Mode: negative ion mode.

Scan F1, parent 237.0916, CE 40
59.0138[77] = C2H3O2-|60.0173[10]|79.9576[12]|133.9689[3]|160.1667[3]|201.0712[34]|202.0788[99]|203.0866[100]|230.0858[3]|237.0916[30] = C8H17N2O4S- precursor
ID: The ion is C8H17N2O4S-. Likely class: Diazinanes. A better scan would help confirm this. RT 4.2 min.

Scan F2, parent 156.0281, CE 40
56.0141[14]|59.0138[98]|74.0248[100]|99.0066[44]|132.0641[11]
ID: No confident match or formula. RT 4.1 min.

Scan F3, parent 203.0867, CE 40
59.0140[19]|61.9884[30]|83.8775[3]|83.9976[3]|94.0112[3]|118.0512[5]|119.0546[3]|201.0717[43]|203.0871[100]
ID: No annotation. RT 4.1 min.

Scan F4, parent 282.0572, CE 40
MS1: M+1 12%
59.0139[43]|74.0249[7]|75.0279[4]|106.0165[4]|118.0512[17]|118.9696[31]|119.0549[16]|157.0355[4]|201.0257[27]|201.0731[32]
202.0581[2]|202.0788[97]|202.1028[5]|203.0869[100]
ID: Unassigned. RT 4.1 min.

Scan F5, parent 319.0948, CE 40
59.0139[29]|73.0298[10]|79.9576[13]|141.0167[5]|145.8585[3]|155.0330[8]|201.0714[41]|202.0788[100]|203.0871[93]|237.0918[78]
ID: Not annotated. RT 4.1 min.

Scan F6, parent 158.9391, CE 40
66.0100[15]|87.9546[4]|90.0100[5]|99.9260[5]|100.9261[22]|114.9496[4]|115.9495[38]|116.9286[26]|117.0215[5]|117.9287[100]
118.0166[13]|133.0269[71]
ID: Likely inorganic or metal-containing ion. RT 4.1 min.

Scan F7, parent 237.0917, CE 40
59.0138[76] = C2H3O2-|60.0172[7]|73.0295[7] = C3H5O2-|79.9574[17]|201.0712[43]|202.0560[8]|202.0788[90]|203.0870[100]|237.0915[49] = C8H17N2O4S- precursor
ID: The ion is C8H17N2O4S-. A better scan would help confirm this. RT 4.1 min.

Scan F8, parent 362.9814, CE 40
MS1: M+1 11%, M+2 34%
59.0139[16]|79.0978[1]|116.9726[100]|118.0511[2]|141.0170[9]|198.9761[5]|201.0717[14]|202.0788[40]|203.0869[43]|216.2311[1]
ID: Likely salt cluster ion: C8H12O8ClNa4-. RT 4.1 min.

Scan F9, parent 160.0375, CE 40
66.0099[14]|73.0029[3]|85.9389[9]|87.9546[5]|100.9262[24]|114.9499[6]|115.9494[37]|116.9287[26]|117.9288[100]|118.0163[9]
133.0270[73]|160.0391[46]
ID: Ion formula probably C5H2N7-. Some main peaks are unassigned, so the spectrum may be mixed. RT 4.0 min.

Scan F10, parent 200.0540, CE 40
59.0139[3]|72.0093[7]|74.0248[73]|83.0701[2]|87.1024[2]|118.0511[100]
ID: No confident match or formula. RT 4.1 min.

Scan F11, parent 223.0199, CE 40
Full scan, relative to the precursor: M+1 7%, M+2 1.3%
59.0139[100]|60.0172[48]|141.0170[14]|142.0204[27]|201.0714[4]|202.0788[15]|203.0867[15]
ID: Likely salt cluster ion: C6H9O6Na2-. A better scan would help confirm this. RT 4.1 min.

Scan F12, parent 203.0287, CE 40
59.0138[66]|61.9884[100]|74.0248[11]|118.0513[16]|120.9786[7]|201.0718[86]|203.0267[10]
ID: Unassigned. The spectrum may be mixed. RT 4.2 min.

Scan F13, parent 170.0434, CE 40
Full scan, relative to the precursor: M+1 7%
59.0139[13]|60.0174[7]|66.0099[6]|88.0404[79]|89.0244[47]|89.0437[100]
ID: Unknown. RT 4.1 min.

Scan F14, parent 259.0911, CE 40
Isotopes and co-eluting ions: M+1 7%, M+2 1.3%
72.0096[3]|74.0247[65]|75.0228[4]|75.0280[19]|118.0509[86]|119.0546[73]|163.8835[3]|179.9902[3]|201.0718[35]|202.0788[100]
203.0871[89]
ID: No annotation. RT 4.1 min.

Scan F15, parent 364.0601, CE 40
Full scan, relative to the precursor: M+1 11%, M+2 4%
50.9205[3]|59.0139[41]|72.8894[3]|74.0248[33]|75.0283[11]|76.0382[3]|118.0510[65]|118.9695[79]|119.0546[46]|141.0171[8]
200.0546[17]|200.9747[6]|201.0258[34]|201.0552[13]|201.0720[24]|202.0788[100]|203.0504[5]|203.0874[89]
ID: Not annotated. RT 4.1 min.

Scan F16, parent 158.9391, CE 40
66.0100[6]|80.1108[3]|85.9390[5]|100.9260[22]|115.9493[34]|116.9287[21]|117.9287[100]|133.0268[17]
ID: Likely inorganic or metal-containing ion. RT 4.2 min.

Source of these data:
Instrument: Thermo Orbitrap Exploris 120
Run details: run type: pooled QC; material: Colon; chromatography: HILIC; Atlantis Premier BEH Z-HILIC Column (2.1 × 100 mm, 1.7 μm)
Title: Metabolic Flux Analysis of Glycolysis and the Pentose Phosphate Pathway Using U-¹³C-Glucose Stable Isotope Tracing in WT type and TIGAR-knockout HIEC-6 cells
Accession: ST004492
